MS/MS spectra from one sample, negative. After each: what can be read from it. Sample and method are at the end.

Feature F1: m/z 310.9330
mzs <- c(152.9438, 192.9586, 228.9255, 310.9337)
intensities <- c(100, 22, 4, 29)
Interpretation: Reads as inorganic or metal-containing ion. (p = 0.65).

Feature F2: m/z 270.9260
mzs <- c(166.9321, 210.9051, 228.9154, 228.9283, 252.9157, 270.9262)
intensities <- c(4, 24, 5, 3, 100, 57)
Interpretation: Reads as inorganic or metal-containing ion. (p = 0.65).

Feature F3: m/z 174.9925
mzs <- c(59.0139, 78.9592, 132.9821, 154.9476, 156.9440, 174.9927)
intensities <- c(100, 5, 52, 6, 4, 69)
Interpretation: Reads as inorganic or metal-containing ion. (p = 0.80).

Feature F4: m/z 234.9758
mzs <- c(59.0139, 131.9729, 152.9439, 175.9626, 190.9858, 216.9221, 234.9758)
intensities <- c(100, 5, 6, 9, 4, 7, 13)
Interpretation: Formula candidates: C5H4N2O7P-, score 0.11. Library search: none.

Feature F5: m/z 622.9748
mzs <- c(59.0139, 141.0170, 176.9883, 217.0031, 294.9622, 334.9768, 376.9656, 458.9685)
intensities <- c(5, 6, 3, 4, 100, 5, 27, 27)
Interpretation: Reads as inorganic or metal-containing ion. (p = 0.80).

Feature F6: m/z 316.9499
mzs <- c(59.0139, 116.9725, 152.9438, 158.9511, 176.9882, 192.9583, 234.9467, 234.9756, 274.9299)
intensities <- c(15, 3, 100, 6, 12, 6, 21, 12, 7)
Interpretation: Reads as inorganic or metal-containing ion. (p = 0.65).

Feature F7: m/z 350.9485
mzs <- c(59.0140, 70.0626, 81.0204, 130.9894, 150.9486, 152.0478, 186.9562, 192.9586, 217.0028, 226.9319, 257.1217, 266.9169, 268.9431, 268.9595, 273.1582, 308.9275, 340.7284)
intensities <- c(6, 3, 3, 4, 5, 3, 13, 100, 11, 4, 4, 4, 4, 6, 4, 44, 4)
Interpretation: Reads as inorganic or metal-containing ion. (p = 0.80).

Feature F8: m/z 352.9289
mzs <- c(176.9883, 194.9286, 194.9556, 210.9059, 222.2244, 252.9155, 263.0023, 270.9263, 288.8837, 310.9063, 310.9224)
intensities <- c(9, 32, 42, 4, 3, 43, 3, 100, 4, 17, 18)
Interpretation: Reads as inorganic or metal-containing ion. (p = 0.80).

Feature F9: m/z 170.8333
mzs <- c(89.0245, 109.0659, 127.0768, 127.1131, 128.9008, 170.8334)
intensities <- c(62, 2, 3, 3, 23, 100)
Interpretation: No confident formula. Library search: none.

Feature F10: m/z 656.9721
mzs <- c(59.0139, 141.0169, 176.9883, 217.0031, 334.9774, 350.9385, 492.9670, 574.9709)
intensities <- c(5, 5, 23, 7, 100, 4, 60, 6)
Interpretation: Reads as inorganic or metal-containing ion. (p = 0.80).

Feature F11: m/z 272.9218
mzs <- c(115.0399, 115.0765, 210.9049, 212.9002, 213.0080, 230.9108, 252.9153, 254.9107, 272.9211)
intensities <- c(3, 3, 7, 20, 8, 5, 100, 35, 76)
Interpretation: Losses from the precursor: H2O to 254.9107, HF to 252.9153, C2H4O2 to 212.9002. No confident formula. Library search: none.

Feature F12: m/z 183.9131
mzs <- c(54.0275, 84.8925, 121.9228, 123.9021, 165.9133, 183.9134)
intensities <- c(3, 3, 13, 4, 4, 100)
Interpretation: Reads as inorganic or metal-containing ion. (p = 0.65).

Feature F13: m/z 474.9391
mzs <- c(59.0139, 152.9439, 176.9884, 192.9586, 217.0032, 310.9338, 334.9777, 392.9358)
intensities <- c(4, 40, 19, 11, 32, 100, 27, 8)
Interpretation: Reads as inorganic or metal-containing ion. (p = 0.65).

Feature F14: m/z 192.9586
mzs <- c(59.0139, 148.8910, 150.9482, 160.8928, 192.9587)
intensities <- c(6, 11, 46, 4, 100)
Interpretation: Reads as inorganic or metal-containing ion. (p = 0.80).

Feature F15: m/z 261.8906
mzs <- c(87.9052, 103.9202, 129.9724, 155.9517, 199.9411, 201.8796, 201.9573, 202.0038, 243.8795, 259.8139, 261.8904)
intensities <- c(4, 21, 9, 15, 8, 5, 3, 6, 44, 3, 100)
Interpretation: Reads as inorganic or metal-containing ion. (p = 0.80).

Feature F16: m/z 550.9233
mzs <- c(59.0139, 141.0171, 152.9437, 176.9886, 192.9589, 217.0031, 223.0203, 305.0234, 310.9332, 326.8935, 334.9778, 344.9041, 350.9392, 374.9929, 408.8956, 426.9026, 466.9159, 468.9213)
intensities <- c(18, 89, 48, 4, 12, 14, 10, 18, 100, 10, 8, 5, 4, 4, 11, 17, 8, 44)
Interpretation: Reads as inorganic or metal-containing ion. (p = 0.65).

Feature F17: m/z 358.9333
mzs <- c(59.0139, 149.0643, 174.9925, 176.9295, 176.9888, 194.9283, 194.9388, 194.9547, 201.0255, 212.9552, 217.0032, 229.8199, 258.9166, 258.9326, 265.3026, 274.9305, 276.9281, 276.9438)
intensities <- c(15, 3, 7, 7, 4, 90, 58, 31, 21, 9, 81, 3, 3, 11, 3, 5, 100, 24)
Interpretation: Reads as inorganic or metal-containing ion. (p = 0.80).

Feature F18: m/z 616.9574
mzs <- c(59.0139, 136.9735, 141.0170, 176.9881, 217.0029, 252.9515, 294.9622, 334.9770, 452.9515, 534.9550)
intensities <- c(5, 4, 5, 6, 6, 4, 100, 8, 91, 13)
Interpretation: Reads as inorganic or metal-containing ion. (p = 0.80).

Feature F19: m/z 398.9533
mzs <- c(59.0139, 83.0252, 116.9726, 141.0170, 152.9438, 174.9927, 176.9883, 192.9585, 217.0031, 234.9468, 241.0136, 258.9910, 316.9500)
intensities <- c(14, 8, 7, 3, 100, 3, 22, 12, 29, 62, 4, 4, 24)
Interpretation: No confident formula. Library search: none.

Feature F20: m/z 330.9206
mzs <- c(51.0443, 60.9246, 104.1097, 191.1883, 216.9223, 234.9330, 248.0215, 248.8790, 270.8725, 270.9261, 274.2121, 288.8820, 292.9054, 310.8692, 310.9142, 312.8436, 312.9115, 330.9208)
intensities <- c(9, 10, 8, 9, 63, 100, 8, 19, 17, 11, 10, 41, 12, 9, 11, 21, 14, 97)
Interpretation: Reads as inorganic or metal-containing ion. (p = 0.65).

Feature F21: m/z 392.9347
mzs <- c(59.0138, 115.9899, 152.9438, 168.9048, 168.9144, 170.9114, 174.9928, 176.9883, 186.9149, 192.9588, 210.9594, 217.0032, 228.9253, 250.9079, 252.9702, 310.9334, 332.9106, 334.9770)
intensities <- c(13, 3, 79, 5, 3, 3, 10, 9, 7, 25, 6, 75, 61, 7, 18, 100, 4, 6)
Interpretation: Reads as inorganic or metal-containing ion. (p = 0.65).

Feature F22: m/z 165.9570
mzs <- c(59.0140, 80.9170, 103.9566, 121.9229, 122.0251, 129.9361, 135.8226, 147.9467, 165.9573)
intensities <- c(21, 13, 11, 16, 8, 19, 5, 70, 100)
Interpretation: Reads as inorganic or metal-containing ion. (p = 0.80).

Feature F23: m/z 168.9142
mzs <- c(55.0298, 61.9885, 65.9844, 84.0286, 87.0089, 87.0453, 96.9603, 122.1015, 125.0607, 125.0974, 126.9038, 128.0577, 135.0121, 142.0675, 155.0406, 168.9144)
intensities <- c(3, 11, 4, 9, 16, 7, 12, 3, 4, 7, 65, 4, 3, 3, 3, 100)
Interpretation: Losses from the precursor: C2H2O to 126.9038. No confident formula. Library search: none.

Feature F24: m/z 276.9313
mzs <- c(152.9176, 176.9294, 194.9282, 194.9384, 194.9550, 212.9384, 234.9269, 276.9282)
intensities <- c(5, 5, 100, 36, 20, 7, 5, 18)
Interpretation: Reads as inorganic or metal-containing ion. (p = 0.80).

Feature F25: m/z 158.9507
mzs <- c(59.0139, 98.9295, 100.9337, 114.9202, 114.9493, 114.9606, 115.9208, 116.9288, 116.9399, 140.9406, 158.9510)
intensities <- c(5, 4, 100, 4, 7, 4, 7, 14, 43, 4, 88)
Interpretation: Reads as inorganic or metal-containing ion. (p = 0.80).
